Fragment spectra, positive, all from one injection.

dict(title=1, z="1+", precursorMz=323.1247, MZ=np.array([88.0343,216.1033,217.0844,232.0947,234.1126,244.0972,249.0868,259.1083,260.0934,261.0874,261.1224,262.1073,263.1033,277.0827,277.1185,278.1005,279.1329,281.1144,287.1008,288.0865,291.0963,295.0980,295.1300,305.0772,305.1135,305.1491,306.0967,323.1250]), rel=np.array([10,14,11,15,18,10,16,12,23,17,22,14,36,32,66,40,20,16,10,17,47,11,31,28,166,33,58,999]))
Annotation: Neutral losses: NH3 to 306.0967, H2O to 305.1135, CH2O2 to 277.1185, C2H4O2 to 263.1033. Ranked ion formulas (unconfirmed): C13H21ClN4NaO2+ (75% of fragment height). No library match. RT 55 s.

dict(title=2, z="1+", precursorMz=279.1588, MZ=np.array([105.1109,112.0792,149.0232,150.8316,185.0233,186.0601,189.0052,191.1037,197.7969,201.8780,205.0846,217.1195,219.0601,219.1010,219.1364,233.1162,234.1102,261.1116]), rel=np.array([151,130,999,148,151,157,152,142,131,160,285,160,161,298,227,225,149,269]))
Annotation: [M+H]+ of C16H22O4; a weak lead is Dibutyl phthalate, CCCCOC(=O)c1ccccc1C(=O)OCCCC or something close to it. RT 49 s.

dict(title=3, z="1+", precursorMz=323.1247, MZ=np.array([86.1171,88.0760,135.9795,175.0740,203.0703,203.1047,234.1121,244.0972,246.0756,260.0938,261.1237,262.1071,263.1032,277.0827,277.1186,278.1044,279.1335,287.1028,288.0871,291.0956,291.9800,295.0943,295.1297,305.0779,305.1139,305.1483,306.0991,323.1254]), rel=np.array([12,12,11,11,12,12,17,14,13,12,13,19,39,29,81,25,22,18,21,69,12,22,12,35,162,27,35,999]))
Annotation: Neutral losses: H2O to 305.1139, CH2O2 to 277.1186, C2H6O to 277.0827, C2H4O2 to 263.1032. No formula scored well. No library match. RT 52 s.

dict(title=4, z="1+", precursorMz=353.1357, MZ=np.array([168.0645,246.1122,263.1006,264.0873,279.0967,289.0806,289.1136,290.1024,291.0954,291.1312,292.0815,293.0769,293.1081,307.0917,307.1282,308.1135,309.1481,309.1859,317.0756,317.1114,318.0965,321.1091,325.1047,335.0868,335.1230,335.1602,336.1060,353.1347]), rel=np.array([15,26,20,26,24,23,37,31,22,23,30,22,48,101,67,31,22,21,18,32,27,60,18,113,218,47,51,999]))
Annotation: Neutral losses: CH4O to 321.1091, CH3NO to 308.1135. No formula scored well. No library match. RT 60 s.

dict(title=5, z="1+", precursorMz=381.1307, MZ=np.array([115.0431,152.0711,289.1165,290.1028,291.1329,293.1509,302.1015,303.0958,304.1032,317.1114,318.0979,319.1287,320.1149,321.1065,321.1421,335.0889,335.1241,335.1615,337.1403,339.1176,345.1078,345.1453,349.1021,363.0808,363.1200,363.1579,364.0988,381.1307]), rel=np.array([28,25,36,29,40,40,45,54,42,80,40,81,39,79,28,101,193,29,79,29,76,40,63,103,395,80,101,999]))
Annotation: Ion formula probably C20H22NaO6+. (p = 0.64). RT 56 s.
Fragment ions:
381.1307: precursor
363.1200: C20H20NaO5+
349.1021: C19H18NaO5+
337.1403: C19H22NaO4+
335.1241: C19H20NaO4+
335.0889: C18H16NaO5+
319.1287: C19H20NaO3+
293.1509: C18H22NaO2+

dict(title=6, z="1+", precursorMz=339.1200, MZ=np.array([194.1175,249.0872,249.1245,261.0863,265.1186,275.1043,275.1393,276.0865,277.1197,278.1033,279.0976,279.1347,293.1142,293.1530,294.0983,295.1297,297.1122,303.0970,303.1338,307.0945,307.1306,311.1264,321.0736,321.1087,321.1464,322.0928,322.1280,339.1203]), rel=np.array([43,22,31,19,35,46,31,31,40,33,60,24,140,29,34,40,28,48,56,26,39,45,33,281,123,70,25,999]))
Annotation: Neutral losses: NH3 to 322.0928, H2O to 321.1087, CH2O2 to 293.1142, C2H4O2 to 279.0976. No formula scored well. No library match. RT 58 s.

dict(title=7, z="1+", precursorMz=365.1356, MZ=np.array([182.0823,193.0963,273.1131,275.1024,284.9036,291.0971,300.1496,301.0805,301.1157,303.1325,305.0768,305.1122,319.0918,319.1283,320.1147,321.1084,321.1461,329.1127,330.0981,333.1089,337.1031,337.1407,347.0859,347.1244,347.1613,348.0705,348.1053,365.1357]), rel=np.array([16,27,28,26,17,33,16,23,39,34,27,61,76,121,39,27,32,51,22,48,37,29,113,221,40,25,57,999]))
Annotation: Neutral losses: H2O to 347.1244, CH4O to 333.1089, 2 H2O to 329.1127, CH2O2 to 319.1283. No formula scored well. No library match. RT 60 s.

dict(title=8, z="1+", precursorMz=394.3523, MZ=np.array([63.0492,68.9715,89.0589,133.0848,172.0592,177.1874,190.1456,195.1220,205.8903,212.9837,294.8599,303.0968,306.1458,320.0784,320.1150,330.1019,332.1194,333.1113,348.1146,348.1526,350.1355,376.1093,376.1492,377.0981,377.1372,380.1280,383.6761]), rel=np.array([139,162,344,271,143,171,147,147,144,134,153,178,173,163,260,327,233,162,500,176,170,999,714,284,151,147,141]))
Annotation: Ion formula probably C21H48NO5+. This spectrum alone may not be enough to confirm it. RT 51 s.

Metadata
Source given for the study: environmental samples
Acquired on: Q Exactive
Study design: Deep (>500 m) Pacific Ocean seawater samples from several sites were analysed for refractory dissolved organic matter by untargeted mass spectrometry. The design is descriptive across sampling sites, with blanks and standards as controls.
Sample metadata: setting: Station M, Pacific, deep water (>500 m); material: deep seawater dissolved organic matter
Dataset: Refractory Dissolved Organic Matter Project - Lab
